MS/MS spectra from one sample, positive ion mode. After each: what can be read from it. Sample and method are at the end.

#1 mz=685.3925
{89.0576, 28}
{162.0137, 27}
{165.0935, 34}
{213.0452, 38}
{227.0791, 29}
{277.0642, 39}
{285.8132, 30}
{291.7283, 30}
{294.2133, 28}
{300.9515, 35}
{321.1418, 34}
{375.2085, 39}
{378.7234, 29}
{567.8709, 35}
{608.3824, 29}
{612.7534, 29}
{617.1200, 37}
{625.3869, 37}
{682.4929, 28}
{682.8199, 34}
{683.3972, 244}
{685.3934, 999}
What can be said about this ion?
Tentative composition C34H62KO11+. This ion alone may not settle the call. tR 12.4 min.

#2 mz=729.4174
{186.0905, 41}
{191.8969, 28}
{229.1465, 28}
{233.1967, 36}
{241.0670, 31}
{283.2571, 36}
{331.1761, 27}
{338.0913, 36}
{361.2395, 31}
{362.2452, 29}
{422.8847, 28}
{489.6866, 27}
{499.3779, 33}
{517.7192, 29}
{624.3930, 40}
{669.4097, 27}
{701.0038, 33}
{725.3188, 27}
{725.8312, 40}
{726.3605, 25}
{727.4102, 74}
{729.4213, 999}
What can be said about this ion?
Tentative composition C36H66KO12+. This ion alone may not settle the call. tR 12.4 min.

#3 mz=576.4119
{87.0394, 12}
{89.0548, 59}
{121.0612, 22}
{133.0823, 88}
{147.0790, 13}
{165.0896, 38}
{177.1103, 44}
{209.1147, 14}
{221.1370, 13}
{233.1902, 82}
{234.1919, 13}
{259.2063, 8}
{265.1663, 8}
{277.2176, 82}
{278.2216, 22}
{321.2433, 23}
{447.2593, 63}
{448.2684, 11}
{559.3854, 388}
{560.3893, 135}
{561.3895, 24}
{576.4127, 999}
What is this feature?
Neutral losses: NH3 to 559.3854. Assigned ions: 559.3854 C30H55O9+, 447.2593 C22H39O9+, 277.2176 C18H29O2+, 233.1902 C16H25O+. Likely Anapoe-X-114, CC(C)(C)CC(C)(C)c1ccc(OCCOCCOCCOCCOCCOCCOCCOCCO)cc1 (C30H54O9, [M+NH4]+). Class: Benzene and substituted derivatives. Estimated probability 0.75. tR 12.5 min.
Chance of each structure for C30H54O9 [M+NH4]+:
Anapoe-X-114, CC(C)(C)CC(C)(C)c1ccc(OCCOCCOCCOCCOCCOCCOCCOCCO)cc1 0.75
CCCCCCCCc1ccc(OCCOCCOCCOCCOCCOCCOCCOCCO)cc1 0.04
other 0.21

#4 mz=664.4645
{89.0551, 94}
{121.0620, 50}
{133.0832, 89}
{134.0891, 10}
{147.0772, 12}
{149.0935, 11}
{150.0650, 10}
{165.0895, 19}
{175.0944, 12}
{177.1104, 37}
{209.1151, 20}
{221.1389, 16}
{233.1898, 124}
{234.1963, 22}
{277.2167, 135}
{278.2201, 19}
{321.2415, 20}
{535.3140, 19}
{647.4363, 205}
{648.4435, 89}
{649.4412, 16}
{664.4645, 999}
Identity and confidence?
Neutral losses: NH3 to 647.4363. Fragment formulas: 647.4363 C34H63O11+, 277.2167 C18H29O2+. Tentatively Oxtoxynol-10, CC(C)(C)CC(C)(C)c1ccc(OCCOCCOCCOCCOCCOCCOCCOCCOCCOCCO)cc1 (C34H62O11, [M+NH4]+). Class: Benzene and substituted derivatives. Estimated probability 0.59. tR 12.5 min.
Chance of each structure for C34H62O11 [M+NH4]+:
Oxtoxynol-10, CC(C)(C)CC(C)(C)c1ccc(OCCOCCOCCOCCOCCOCCOCCOCCOCCOCCO)cc1 0.59
CCCCCCCCc1ccc(OCCOCCOCCOCCOCCOCCOCCOCCOCCOCCO)cc1 0.10
CCCCCC(C)(C)c1ccc(OCCOCCOCCOCCOCCOCCOCCOCCOCCOCCO)cc1 0.04
other 0.27

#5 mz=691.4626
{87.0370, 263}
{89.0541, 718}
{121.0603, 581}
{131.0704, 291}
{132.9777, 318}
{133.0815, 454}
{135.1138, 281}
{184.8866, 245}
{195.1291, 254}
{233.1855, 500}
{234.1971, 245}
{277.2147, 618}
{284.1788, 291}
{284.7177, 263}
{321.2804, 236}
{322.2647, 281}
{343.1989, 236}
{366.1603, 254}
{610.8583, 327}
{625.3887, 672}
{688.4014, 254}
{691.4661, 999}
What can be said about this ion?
Tentative composition C36H67O12+. A better scan would help confirm this. Much of the strong signal is not assigned to this ion. tR 12.5 min.

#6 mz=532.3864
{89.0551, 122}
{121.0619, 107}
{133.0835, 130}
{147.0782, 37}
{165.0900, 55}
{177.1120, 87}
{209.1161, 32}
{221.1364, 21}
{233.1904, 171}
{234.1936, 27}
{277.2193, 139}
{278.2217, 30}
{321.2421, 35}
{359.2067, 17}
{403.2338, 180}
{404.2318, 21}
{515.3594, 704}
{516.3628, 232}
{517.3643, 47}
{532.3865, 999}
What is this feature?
Neutral losses: NH3 to 515.3594. Peaks explained: 515.3594 C28H51O8+, 403.2338 C20H35O8+, 233.1904 C16H25O+, 209.1161 C12H17O3+, 165.0900 C10H13O2+. Likely CC(C)(C)CC(C)(C)c1ccc(OCCOCCOCCOCCOCCOCCOCCO)cc1 (C28H50O8, [M+NH4]+). Class: Benzene and substituted derivatives. Estimated probability 0.76. tR 12.5 min.
Chance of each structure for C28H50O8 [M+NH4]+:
CC(C)(C)CC(C)(C)c1ccc(OCCOCCOCCOCCOCCOCCOCCO)cc1 0.76
CCCCCC(C)(C)c1ccc(OCCOCCOCCOCCOCCOCCOCCO)cc1 0.04
other 0.20

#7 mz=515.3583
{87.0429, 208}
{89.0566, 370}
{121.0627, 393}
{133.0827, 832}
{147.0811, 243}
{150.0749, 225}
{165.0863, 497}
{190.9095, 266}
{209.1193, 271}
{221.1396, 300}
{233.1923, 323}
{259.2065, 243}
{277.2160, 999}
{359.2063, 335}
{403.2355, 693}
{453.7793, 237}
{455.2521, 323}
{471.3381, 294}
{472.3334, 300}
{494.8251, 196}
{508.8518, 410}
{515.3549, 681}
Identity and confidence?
Main product ions: 359.2063 C18H31O7+, 277.2160 C18H29O2+, 259.2065 C18H27O+, 147.0811 C10H11O+. Tentative composition C28H51O8+. Much of the strong signal is not assigned to this ion. tR 12.5 min.

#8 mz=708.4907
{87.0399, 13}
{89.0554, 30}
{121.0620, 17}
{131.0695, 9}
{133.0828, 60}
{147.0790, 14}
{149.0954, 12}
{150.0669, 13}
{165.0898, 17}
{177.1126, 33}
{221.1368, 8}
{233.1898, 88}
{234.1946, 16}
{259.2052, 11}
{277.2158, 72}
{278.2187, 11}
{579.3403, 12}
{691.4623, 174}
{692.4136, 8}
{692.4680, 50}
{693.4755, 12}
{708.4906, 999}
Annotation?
Neutral losses: NH3 to 691.4623. Peaks explained: 691.4623 C36H67O12+, 277.2158 C18H29O2+, 233.1898 C16H25O+, 177.1126 C8H17O4+. Tentatively Octoxynol-11, CC(C)(C)CC(C)(C)c1ccc(OCCOCCOCCOCCOCCOCCOCCOCCOCCOCCOCCO)cc1 (C36H66O12, [M+NH4]+). Estimated probability 0.52. tR 12.5 min.
Chance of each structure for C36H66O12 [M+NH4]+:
Octoxynol-11, CC(C)(C)CC(C)(C)c1ccc(OCCOCCOCCOCCOCCOCCOCCOCCOCCOCCOCCO)cc1 0.52
CCCCCCCCc1ccc(OCCOCCOCCOCCOCCOCCOCCOCCOCCOCCOCCO)cc1 0.11
other 0.37

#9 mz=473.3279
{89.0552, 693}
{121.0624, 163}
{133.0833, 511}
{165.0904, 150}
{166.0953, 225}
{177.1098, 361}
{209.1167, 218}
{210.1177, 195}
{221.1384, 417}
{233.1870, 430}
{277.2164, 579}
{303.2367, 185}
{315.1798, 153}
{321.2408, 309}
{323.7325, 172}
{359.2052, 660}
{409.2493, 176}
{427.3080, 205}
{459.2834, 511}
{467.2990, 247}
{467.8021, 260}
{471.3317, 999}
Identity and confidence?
Tentative composition C26H47O7+. What was isolated is the M+2 isotope of that ion. Estimated probability 0.68. tR 12.6 min.

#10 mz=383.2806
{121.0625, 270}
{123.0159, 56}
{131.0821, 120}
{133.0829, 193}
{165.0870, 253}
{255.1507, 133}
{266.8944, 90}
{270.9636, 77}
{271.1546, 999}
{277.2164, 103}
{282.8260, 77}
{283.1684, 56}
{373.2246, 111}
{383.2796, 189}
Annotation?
C22H39O5+; most likely C22H38O5 as [M+H]+. No structure assigned. A better scan would help confirm this. Estimated probability 0.81. tR 12.6 min.

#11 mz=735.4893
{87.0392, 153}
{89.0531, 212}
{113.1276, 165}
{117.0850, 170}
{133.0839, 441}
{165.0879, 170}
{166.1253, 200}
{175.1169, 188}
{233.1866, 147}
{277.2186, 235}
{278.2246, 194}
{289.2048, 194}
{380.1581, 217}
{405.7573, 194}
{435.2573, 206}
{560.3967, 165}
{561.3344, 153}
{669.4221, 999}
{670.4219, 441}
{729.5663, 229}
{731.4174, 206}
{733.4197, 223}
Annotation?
Tentative composition C38H71O13+. A better scan would help confirm this. Much of the strong signal is not assigned to this ion. tR 12.6 min.

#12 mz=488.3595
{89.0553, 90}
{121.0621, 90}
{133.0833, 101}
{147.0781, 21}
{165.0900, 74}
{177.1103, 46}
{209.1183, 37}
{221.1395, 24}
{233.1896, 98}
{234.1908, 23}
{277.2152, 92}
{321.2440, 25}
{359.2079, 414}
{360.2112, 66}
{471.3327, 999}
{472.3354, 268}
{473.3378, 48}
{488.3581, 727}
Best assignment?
Neutral losses: NH3 to 471.3327. Peaks explained: 471.3327 C26H47O7+, 359.2079 C18H31O7+, 233.1896 C16H25O+, 165.0900 C10H13O2+. Likely CC(C)(C)CC(C)(C)c1ccc(OCCOCCOCCOCCOCCOCCO)cc1 (C26H46O7, [M+NH4]+). Class: Benzene and substituted derivatives. Estimated probability 0.76. tR 12.6 min.
Chance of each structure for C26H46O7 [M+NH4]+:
CC(C)(C)CC(C)(C)c1ccc(OCCOCCOCCOCCOCCOCCO)cc1 0.76
other 0.24

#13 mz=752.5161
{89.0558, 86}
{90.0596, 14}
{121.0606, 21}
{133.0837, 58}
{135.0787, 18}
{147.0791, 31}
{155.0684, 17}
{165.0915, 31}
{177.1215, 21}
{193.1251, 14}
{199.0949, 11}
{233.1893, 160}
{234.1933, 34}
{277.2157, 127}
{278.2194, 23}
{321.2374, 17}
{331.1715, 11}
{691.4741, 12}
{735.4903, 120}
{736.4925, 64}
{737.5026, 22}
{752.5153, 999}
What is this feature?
Neutral losses: NH3 to 735.4903. Main product ions: 277.2157 C18H29O2+, 233.1893 C16H25O+. [M+NH4]+ of C38H70O13; a weak lead is CC(C)(C)CC(C)(C)c1ccc(OCCOCCOCCOCCOCCOCCOCCOCCOCCOCCOCCOCCO)cc1 or something close to it. Estimated probability 0.51. tR 12.6 min.
Chance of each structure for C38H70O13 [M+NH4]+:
CC(C)(C)CC(C)(C)c1ccc(OCCOCCOCCOCCOCCOCCOCCOCCOCCOCCOCCOCCO)cc1 0.32
CCCCCCCCc1ccc(OCCOCCOCCOCCOCCOCCOCCOCCOCCOCCOCCOCCO)cc1 0.08
other 0.60

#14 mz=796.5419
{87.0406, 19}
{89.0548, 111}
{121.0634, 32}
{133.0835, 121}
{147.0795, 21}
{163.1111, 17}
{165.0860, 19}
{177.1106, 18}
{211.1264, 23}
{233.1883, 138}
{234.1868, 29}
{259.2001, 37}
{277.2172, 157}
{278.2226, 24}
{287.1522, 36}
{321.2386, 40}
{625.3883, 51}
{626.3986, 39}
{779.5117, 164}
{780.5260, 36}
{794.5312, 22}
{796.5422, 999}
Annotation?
Neutral losses: NH3 to 779.5117. Assigned ions: 779.5117 C40H75O14+, 321.2386 C20H33O3+, 277.2172 C18H29O2+, 233.1883 C16H25O+. Tentative composition C40H78NO14+. Estimated probability 0.85. tR 12.7 min.

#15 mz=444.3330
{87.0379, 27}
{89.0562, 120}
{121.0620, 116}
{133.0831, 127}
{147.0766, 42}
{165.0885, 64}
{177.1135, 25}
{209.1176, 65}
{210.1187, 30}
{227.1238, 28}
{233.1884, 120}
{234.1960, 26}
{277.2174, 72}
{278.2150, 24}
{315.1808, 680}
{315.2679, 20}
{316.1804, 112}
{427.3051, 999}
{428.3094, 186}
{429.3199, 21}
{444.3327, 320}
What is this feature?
Neutral losses: NH3 to 427.3051. Fragments: 427.3051 C24H43O6+, 315.1808 C16H27O6+, 233.1884 C16H25O+. Likely CC(C)(C)CC(C)(C)c1ccc(OCCOCCOCCOCCOCCO)cc1 (C24H42O6, [M+NH4]+). Class: Benzene and substituted derivatives. Estimated probability 0.75. tR 12.7 min.
Chance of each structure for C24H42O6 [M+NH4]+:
CC(C)(C)CC(C)(C)c1ccc(OCCOCCOCCOCCOCCO)cc1 0.75
CCCCCC(C)(C)c1ccc(OCCOCCOCCOCCOCCO)cc1 0.05
other 0.20

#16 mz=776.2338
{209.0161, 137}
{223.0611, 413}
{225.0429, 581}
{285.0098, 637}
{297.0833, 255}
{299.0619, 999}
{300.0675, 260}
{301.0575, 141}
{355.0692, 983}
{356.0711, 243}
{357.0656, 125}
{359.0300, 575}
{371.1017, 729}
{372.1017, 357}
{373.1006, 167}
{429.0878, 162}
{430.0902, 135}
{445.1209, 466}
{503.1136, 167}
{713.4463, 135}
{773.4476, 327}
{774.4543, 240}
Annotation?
Reads as siloxane background ion. Estimated probability 0.95. tR 12.7 min.

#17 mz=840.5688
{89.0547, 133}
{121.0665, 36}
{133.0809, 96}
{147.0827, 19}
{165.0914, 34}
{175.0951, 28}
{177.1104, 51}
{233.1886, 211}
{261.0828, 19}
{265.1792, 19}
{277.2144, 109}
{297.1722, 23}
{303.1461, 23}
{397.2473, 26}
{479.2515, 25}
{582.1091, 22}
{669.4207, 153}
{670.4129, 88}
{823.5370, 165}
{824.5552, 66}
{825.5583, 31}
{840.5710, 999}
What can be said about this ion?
Neutral losses: NH3 to 823.5370. Peaks explained: 823.5370 C42H79O15+, 277.2144 C18H29O2+, 233.1886 C16H25O+. Tentative composition C42H82NO15+. Estimated probability 0.57. tR 12.7 min.
Chance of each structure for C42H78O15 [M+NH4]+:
Triton X-100.14, CC(C)(C)CC(C)(C)c1ccc(OCCOCCOCCOCCOCCOCCOCCOCCOCCOCCOCCOCCOCCOCCO)cc1 0.13
CCCCCCCCc1ccc(OCCOCCOCCOCCOCCOCCOCCOCCOCCOCCOCCOCCOCCOCCO)cc1 0.08
other 0.79

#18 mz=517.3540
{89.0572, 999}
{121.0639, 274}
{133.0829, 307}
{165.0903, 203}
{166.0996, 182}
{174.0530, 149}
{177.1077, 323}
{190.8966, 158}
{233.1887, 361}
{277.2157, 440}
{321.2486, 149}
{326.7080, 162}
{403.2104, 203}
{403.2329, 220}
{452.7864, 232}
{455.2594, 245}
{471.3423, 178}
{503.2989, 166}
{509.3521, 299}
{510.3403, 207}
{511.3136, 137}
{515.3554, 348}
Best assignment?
Tentative composition C31H49O6+. A better scan would help confirm this. Much of the strong signal is not assigned to this ion. tR 12.8 min.

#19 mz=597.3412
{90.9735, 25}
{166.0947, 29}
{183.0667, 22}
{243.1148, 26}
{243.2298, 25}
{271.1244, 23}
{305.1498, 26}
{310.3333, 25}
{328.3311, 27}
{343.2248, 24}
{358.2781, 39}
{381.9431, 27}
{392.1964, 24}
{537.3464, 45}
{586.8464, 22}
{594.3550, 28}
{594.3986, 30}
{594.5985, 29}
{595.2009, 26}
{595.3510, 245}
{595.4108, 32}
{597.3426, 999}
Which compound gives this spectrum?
Tentative composition C30H54KO9+. This ion alone may not settle the call. tR 12.8 min.

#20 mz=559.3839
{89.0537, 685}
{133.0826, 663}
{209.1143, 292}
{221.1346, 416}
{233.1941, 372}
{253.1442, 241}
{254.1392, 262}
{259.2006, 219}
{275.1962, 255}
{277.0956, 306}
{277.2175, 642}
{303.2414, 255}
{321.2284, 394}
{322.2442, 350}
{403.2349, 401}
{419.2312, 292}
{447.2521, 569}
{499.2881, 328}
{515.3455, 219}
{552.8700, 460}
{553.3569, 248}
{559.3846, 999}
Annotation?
Tentative composition C30H55O9+. A better scan would help confirm this. Much of the strong signal is not assigned to this ion. tR 12.8 min.

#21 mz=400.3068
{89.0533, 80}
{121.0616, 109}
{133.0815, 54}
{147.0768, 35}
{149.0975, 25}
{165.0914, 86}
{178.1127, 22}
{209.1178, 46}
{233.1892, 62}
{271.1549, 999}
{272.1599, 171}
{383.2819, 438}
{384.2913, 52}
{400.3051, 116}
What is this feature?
Neutral losses: NH3 to 383.2819. Tentatively Triton X-45(n=4), CC(C)(C)CC(C)(C)c1ccc(OCCOCCOCCOCCO)cc1 (C22H38O5, [M+NH4]+). Class: Benzene and substituted derivatives. A better scan would help confirm this. Estimated probability 0.52. tR 12.9 min.
Chance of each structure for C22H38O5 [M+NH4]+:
Triton X-45(n=4), CC(C)(C)CC(C)(C)c1ccc(OCCOCCOCCOCCO)cc1 0.52
other 0.48

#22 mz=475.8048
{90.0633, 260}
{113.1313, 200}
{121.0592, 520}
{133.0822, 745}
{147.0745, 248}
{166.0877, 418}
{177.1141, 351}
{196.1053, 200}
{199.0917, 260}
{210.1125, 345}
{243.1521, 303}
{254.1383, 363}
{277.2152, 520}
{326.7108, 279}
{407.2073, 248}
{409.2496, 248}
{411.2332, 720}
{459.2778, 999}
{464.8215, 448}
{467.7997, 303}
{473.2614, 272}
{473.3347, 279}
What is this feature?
Fragments with one fitting formula: 147.0745 C5H11N2O3+, 113.1313 C8H17+. No formula scored well. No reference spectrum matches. tR 12.9 min.

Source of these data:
Organism or sample type: Citrus sinensis
Mass spectrometer: maXis 4G
Material: leaf
Extract: ethanol (100%)
Title: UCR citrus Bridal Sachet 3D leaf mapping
